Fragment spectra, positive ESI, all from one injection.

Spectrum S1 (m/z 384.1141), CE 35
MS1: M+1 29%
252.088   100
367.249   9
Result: Tentative formulas, best first: C13H22NO12+ (61% of fragment height). It comes off at 29.6 min.

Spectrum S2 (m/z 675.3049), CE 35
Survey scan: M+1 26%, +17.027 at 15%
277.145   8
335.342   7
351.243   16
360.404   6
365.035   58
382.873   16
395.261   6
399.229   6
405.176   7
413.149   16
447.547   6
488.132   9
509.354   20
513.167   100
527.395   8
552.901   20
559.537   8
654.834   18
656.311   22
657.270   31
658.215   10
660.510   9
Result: Tentative formulas, best first: C39H45F2N2O4S+ (67% of fragment height). It comes off at 29.7 min.

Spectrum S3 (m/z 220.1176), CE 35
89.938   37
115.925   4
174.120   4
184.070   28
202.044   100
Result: Tentative composition C9H18NO5+. A better scan would help confirm this. Much of the strong signal is not assigned to this ion. It comes off at 29.8 min.

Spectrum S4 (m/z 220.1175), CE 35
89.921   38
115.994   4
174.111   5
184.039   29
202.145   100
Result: Tentative composition C9H18NO5+. A better scan would help confirm this. Much of the strong signal is not assigned to this ion. It comes off at 29.8 min.

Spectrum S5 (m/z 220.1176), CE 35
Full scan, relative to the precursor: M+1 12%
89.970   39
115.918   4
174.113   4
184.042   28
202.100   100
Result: Tentative composition C9H18NO5+. A better scan would help confirm this. Much of the strong signal is not assigned to this ion. It comes off at 29.9 min.

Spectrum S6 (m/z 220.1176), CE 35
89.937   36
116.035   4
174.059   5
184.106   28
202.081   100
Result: Tentative composition C9H18NO5+. A better scan would help confirm this. Much of the strong signal is not assigned to this ion. It comes off at 29.9 min.

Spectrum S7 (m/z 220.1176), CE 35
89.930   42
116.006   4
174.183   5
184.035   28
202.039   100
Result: Tentative composition C9H18NO5+. A better scan would help confirm this. Much of the strong signal is not assigned to this ion. The spectrum may be mixed. It comes off at 29.9 min.

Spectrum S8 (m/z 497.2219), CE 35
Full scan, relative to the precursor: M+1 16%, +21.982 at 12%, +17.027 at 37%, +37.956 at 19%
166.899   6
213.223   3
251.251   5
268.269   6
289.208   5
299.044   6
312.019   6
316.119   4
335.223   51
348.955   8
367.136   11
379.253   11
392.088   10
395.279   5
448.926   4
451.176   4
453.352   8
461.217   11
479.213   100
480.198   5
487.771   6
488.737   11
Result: Tentative formulas, best first: C26H33N4O4S+ (44% of fragment height). Losses from the precursor: H2O to 479.213. It comes off at 29.9 min.

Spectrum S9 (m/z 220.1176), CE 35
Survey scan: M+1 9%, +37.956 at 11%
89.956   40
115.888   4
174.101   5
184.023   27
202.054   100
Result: Tentative composition C9H18NO5+. Much of the strong signal is not assigned to this ion. It comes off at 29.9 min.

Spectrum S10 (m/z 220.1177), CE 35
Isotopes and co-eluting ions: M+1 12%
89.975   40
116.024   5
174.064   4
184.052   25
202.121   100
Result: Tentative composition C9H18NO5+. A better scan would help confirm this. Much of the strong signal is not assigned to this ion. It comes off at 30.0 min.

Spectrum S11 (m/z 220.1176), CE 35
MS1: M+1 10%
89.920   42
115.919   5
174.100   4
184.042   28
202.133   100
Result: Tentative composition C9H18NO5+. Much of the strong signal is not assigned to this ion. It comes off at 30.0 min.

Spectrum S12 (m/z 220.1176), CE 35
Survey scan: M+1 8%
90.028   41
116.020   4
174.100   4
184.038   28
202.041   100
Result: Tentative composition C9H18NO5+. A better scan would help confirm this. Much of the strong signal is not assigned to this ion. It comes off at 30.1 min.

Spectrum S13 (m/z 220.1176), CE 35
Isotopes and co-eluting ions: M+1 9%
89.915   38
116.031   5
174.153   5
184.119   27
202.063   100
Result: Tentative composition C9H18NO5+. Much of the strong signal is not assigned to this ion. It comes off at 30.1 min.

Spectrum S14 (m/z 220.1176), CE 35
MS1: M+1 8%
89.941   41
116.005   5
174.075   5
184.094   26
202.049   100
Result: Tentative composition C9H18NO5+. A better scan would help confirm this. Much of the strong signal is not assigned to this ion. It comes off at 30.1 min.

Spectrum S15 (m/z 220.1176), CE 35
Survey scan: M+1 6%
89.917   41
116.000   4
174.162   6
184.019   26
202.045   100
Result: Tentative composition C9H18NO5+. Much of the strong signal is not assigned to this ion. It comes off at 30.2 min.

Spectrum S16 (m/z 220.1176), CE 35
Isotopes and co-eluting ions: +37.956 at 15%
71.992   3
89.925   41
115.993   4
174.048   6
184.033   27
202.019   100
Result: Tentative composition C9H18NO5+. A better scan would help confirm this. Much of the strong signal is not assigned to this ion. It comes off at 30.2 min.

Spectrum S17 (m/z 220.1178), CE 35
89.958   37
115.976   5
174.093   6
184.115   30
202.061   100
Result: Tentative composition C9H18NO5+. A better scan would help confirm this. Much of the strong signal is not assigned to this ion. It comes off at 30.3 min.

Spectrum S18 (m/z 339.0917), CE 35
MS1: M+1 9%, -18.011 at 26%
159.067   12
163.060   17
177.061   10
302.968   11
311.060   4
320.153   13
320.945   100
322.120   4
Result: Losses from the precursor: C6H8O6 to 163.060. It comes off at 31.2 min.

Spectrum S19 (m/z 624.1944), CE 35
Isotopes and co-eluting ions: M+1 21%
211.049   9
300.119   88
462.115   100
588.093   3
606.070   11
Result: Tentative formulas, best first: C20H40N3O15P2+ (65% of fragment height). It comes off at 31.6 min.

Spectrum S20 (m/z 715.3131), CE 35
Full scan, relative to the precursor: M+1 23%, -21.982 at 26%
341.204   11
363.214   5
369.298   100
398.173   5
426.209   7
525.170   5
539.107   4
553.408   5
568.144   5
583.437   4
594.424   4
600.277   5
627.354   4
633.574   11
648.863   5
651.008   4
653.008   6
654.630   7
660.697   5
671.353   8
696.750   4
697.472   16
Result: Tentative formulas, best first: C45H44N2NaO5+ (44% of fragment height). It comes off at 31.9 min.

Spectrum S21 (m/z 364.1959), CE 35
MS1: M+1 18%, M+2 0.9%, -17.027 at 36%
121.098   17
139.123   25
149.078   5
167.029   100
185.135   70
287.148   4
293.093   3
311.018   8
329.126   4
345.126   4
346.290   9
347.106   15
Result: Unknown. It comes off at 32.3 min.

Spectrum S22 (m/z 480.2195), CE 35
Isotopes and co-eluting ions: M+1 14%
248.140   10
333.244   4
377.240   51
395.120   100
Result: Tentative formulas, best first: C22H35NNaO9+ (82% of fragment height). It comes off at 32.3 min.

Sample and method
Listed for the study as a whole: Petroselinum crispum, blank sample
MS platform: LTQ-FT (Thermo Fisher Scientific)
Sample: cultivar: Paramount; treatment: cultivation shelf grown; organism: Petroselinum crispum; tissue: shoot
Project: LC-MS analysis of parsley
